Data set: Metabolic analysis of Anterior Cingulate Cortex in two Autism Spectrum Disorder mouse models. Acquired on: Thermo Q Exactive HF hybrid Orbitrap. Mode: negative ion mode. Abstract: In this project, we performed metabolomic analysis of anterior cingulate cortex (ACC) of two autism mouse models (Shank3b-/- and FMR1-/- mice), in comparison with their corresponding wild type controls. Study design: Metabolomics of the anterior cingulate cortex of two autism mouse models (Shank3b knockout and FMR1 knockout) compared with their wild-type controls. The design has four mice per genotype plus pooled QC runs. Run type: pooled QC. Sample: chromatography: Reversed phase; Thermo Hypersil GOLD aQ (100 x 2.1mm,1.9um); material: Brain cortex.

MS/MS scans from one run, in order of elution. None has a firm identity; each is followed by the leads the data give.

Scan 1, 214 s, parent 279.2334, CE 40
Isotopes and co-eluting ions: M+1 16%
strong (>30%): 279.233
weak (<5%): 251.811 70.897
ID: Ion formula probably C18H31O2-. A better scan would help confirm this.

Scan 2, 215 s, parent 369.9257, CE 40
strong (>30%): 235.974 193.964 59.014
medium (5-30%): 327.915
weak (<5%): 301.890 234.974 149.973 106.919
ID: Reads as inorganic or metal-containing ion.

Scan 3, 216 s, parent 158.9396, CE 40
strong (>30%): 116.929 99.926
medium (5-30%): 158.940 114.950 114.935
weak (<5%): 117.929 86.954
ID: Reads as inorganic or metal-containing ion.

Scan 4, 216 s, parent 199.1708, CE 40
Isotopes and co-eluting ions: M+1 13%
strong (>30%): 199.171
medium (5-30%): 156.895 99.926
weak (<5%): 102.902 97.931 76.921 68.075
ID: Ion formula probably C12H23O2-.

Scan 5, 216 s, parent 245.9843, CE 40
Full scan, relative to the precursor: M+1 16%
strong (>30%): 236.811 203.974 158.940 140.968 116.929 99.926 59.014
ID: Reads as inorganic or metal-containing ion.

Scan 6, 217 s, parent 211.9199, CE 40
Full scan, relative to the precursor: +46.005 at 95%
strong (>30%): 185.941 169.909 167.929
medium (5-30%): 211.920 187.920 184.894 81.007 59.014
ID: Reads as inorganic or metal-containing ion.

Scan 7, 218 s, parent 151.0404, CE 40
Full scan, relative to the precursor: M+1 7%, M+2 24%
strong (>30%): 151.040 [precursor] 136.017 [C7H4O3-•]
medium (5-30%): 118.900 101.024 [C4H5O3- (loss of C4H2)]
ID: Likely formula C8H8O3 ([M-H]-, ion C8H7O3-).
Possible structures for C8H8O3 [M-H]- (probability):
Methyl salicylate, COC(=O)c1ccccc1O, p=8%
Vanillin, COc1cc(C=O)ccc1O, p=7%
2-hydroxy-4-methoxybenzaldehyde, COc1ccc(C=O)c(O)c1, p=6%
not listed, p=79%

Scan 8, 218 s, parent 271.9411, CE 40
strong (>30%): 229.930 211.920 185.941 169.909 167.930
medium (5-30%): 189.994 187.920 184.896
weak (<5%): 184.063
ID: Reads as inorganic or metal-containing ion.

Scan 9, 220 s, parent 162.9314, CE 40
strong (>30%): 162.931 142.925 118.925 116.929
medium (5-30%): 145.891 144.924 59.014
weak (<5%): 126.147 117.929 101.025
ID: Reads as inorganic or metal-containing ion. The spectrum may be mixed.

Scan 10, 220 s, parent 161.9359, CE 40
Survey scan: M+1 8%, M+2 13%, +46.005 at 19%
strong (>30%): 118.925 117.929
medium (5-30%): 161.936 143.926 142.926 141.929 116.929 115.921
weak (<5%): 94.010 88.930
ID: Reads as inorganic or metal-containing ion.

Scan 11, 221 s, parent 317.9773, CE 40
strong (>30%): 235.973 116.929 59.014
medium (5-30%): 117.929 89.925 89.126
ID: Reads as inorganic or metal-containing ion.

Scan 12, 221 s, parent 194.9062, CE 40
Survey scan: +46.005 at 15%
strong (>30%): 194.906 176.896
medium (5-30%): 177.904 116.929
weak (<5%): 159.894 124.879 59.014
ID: Reads as inorganic or metal-containing ion.

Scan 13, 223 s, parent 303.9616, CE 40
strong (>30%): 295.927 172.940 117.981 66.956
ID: Reads as inorganic or metal-containing ion.

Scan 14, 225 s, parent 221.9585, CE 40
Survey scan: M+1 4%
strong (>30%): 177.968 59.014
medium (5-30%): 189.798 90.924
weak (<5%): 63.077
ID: Losses from the precursor: CO2 to 177.968. No confident formula. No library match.

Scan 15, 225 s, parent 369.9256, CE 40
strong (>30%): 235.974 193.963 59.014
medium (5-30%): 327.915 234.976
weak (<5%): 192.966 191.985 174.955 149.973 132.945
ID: Reads as inorganic or metal-containing ion.

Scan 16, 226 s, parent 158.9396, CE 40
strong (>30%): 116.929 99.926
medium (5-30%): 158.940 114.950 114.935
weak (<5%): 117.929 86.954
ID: Reads as inorganic or metal-containing ion.

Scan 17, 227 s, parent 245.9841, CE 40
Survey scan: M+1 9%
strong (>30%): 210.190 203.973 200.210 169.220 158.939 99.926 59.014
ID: Reads as inorganic or metal-containing ion.

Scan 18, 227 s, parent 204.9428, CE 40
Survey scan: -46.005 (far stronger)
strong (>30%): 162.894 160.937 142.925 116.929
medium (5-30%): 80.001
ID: Reads as inorganic or metal-containing ion.

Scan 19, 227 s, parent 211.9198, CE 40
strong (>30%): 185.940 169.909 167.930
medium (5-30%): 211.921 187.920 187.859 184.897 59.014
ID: Reads as inorganic or metal-containing ion. The spectrum may be mixed.

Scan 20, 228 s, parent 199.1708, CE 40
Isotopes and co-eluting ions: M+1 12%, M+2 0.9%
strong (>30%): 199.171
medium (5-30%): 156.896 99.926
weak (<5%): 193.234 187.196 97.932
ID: Ion formula probably C12H23O2-.

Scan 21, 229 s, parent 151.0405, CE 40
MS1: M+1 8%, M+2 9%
strong (>30%): 151.041 [precursor] 136.017 [C7H4O3-•]
medium (5-30%): 118.900 89.025
ID: Likely formula C8H8O3 ([M-H]-, ion C8H7O3-).
Possible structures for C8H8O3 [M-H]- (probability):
Vanillin, COc1cc(C=O)ccc1O, p=14%
Methyl salicylate, COC(=O)c1ccccc1O, p=11%
2-hydroxy-4-methoxybenzaldehyde, COc1ccc(C=O)c(O)c1, p=6%
not listed, p=69%

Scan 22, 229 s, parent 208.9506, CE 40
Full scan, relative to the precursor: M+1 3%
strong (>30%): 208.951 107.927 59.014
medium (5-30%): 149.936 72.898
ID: Reads as inorganic or metal-containing ion. A better scan would help confirm this.

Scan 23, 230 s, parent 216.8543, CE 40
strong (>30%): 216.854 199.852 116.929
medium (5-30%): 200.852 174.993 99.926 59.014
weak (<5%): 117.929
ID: Reads as inorganic or metal-containing ion.

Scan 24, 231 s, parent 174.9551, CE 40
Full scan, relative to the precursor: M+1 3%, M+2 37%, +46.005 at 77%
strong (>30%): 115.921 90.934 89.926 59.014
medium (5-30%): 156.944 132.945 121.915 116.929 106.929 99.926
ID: Reads as inorganic or metal-containing ion.

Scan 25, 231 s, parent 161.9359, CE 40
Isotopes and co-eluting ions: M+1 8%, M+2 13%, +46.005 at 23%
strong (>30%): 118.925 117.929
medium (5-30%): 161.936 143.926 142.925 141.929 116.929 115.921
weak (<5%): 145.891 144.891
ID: Reads as inorganic or metal-containing ion.

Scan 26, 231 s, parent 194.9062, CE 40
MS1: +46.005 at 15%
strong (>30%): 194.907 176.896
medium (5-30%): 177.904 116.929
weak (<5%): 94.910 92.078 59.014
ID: Reads as inorganic or metal-containing ion.

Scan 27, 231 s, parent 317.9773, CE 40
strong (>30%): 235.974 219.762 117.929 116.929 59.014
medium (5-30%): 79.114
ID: Reads as inorganic or metal-containing ion.

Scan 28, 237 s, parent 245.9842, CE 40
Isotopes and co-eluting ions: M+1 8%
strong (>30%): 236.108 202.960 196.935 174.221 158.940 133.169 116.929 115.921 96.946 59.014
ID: Reads as inorganic or metal-containing ion. A better scan would help confirm this.

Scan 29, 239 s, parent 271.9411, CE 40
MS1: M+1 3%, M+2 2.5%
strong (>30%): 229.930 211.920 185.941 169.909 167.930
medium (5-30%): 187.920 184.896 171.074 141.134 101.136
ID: Reads as inorganic or metal-containing ion.

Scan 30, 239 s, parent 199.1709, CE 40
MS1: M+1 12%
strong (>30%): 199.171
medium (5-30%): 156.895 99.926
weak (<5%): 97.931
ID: Ion formula probably C12H23O2-.

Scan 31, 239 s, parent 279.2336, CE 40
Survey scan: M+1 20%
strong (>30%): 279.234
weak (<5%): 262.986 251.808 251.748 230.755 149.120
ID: Ion formula probably C18H31O2-.

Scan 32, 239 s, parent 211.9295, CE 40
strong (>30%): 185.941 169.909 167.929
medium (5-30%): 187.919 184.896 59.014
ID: Reads as inorganic or metal-containing ion.

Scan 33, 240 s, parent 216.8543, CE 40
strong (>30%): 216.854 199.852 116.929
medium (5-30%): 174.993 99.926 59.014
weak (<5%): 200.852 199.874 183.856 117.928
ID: Reads as inorganic or metal-containing ion.

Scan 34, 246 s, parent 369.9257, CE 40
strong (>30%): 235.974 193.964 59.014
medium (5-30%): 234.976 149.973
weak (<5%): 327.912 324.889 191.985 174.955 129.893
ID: Reads as inorganic or metal-containing ion.
